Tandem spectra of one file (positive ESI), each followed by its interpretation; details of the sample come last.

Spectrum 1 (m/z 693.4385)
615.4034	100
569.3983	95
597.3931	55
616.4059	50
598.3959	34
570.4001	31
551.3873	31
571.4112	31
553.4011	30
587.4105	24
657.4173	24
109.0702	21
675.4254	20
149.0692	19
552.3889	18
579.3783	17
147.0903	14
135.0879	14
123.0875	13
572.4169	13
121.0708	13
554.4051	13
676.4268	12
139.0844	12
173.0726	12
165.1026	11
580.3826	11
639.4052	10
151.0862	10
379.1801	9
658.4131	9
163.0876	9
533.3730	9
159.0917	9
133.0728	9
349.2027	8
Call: Tentative composition C42H61O8+. RT 403 s.

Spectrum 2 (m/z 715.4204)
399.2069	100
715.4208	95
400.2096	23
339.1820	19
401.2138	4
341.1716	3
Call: Tentative composition C42H60NaO8+. Another ion of the same compound would help confirm this. RT 404 s.

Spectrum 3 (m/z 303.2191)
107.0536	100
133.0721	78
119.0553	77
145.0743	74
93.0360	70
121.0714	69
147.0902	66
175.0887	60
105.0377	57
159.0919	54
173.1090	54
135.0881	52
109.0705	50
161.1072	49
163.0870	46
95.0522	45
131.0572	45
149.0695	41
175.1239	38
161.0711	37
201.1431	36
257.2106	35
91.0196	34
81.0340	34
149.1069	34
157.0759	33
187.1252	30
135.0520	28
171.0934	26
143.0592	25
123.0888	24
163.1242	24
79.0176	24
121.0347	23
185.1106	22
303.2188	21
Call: Fragments with one fitting formula: 161.1072 C10H13N2+, 159.0919 C10H11N2+, 157.0759 C10H9N2+, 149.1069 C9H13N2+, 81.0340 C5H5O+, 79.0176 C5H3O+. RT 406 s.

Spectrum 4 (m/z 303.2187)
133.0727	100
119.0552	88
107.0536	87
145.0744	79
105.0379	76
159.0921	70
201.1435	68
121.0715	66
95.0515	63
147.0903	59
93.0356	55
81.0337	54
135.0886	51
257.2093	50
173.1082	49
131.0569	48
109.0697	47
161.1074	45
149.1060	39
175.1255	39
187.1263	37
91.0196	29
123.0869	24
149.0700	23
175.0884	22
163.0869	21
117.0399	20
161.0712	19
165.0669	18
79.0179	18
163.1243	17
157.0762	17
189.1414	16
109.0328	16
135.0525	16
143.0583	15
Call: Fragments with one fitting formula: 161.1074 C10H13N2+, 159.0921 C10H11N2+, 157.0762 C10H9N2+, 81.0337 C5H5O+, 79.0179 C5H3O+. RT 407 s.

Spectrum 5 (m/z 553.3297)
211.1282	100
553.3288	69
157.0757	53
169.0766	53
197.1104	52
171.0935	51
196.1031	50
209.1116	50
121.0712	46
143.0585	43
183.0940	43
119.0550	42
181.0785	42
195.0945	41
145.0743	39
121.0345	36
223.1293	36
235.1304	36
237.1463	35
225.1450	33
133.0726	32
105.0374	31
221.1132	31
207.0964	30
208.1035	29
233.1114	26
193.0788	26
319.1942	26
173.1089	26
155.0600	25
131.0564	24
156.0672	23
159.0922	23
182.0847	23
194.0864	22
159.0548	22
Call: Fragments with one fitting formula: 169.0766 C11H9N2+, 159.0922 C10H11N2+, 157.0757 C10H9N2+. RT 410 s.

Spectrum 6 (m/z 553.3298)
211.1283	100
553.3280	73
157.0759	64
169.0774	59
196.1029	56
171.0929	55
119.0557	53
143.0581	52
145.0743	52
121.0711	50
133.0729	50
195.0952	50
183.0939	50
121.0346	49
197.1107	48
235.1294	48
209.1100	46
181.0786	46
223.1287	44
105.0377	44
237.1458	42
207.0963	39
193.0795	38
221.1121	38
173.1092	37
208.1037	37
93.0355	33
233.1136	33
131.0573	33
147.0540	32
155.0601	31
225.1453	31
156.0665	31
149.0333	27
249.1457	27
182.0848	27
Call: Fragments with one fitting formula: 157.0759 C10H9N2+. RT 412 s.

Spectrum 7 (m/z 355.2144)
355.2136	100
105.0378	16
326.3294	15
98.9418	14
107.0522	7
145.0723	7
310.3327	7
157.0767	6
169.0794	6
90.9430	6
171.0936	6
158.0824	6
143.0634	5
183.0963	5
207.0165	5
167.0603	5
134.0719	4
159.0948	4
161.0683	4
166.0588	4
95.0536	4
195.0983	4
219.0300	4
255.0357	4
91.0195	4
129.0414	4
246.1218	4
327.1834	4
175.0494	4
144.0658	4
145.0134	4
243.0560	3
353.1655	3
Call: Losses from the precursor: C2H4 to 327.1834. Fragments with one fitting formula: 145.0134 C5H5O5+, 144.0658 C6H10NO3+. RT 413 s.

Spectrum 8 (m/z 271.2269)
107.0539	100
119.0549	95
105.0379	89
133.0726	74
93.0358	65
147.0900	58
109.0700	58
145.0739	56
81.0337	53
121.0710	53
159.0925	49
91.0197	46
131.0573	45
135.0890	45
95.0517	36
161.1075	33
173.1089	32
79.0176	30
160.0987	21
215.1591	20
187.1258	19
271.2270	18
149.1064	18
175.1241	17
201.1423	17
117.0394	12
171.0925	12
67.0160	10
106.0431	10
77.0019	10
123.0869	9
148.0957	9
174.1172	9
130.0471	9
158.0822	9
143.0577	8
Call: Unassigned. RT 413 s.

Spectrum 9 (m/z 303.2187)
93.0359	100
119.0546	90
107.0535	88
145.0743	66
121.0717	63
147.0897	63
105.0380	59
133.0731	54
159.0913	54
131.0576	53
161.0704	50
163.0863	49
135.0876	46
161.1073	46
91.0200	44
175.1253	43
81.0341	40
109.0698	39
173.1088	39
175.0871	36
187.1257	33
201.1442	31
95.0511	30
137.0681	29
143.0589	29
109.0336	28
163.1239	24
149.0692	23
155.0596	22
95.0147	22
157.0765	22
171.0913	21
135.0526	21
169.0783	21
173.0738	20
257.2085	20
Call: Fragments with one fitting formula: 171.0913 C11H11N2+, 161.1073 C10H13N2+, 159.0913 C10H11N2+, 157.0765 C10H9N2+. RT 414 s.

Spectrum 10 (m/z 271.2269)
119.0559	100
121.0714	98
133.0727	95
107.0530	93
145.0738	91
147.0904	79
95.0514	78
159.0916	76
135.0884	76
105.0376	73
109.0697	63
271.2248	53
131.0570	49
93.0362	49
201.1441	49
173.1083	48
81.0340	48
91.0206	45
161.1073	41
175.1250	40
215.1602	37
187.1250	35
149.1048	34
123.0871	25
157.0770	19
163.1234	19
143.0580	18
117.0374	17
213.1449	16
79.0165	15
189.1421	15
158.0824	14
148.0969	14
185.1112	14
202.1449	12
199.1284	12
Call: Not annotated. RT 415 s.

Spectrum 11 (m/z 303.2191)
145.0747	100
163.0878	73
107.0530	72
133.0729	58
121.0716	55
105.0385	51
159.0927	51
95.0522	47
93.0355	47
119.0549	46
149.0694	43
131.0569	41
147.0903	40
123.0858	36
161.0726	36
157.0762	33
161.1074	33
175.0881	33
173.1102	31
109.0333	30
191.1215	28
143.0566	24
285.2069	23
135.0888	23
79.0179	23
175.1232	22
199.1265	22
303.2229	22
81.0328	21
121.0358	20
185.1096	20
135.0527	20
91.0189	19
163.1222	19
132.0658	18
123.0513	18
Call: Losses from the precursor: H2O to 285.2069. Fragments with one fitting formula: 161.1074 C10H13N2+, 157.0762 C10H9N2+, 79.0179 C5H3O+. RT 416 s.

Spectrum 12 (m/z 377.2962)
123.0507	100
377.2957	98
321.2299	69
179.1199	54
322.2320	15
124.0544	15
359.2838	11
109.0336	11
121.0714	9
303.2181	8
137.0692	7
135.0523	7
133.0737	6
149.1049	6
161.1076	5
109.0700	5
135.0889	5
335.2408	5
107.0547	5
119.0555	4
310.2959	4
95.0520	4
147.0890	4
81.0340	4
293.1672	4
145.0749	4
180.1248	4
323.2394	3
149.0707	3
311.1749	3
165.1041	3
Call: Losses from the precursor: H2O to 359.2838. Fragments with one fitting formula: 161.1076 C10H13N2+. RT 420 s.

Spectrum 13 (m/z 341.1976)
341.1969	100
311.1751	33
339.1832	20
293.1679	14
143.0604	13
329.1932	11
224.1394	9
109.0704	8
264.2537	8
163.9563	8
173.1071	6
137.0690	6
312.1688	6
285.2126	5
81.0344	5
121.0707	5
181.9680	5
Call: Fragments with one fitting formula: 173.1071 C11H13N2+, 143.0604 C9H7N2+. RT 420 s.

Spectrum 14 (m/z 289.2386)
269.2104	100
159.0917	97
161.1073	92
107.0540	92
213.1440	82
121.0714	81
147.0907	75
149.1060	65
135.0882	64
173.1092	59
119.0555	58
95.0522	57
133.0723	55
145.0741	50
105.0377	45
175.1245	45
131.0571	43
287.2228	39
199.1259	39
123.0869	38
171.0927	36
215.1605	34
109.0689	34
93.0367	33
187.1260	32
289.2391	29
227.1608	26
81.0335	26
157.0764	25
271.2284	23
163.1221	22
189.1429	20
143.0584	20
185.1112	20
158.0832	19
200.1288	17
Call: Losses from the precursor: H2O to 271.2284. Fragments with one fitting formula: 161.1073 C10H13N2+, 159.0917 C10H11N2+, 81.0335 C5H5O+. RT 424 s.

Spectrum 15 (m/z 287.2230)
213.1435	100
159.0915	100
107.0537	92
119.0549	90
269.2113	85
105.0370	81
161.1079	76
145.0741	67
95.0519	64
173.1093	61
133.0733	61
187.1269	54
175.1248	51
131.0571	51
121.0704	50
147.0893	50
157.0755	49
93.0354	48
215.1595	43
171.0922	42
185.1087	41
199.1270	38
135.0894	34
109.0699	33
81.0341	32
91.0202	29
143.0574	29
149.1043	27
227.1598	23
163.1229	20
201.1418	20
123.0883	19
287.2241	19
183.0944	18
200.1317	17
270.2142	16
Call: Losses from the precursor: H2O to 269.2113. Fragments with one fitting formula: 171.0922 C11H11N2+, 163.1229 C10H15N2+, 161.1079 C10H13N2+, 159.0915 C10H11N2+, 157.0755 C10H9N2+. RT 426 s.

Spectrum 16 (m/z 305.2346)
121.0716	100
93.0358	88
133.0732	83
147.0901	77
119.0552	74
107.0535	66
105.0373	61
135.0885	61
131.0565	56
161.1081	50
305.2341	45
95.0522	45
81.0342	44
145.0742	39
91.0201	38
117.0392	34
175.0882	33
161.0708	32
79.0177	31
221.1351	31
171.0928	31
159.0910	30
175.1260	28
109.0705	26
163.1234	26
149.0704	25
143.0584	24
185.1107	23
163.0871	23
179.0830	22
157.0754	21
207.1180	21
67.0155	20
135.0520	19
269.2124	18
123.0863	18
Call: Losses from the precursor: 2 H2O to 269.2124. Fragments with one fitting formula: 163.1234 C10H15N2+, 79.0177 C5H3O+. RT 432 s.

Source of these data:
Species: Sarcophyton glaucum
MS platform: maXis
Latitude and longitude as deposited: 7.21 N, 134.38 E
Method: C18 reverse phase, ESI positive, maXis
Material: soft coral crude extract
Extract: dichloromethane-methanol (1:1)
Setting: Neco Channel
Strain: S. glaucum clade F
Data set: Sarcophyton coral samples from Palau
